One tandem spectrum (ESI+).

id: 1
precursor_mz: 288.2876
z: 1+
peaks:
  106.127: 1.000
Ion formula probably C17H38NO2+. This scan alone may not settle the call. Much of the strong signal is not assigned to this ion. It comes off at 11.0 min.

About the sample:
Species: Homo sapiens
MS platform: LTQ Orbitrap Velos (Thermo Scientific)
Study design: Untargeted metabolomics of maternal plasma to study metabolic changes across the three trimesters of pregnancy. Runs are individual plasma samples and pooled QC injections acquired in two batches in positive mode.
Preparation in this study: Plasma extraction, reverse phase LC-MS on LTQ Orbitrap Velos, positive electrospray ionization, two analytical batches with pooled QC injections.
Run details: material: maternal plasma
Title: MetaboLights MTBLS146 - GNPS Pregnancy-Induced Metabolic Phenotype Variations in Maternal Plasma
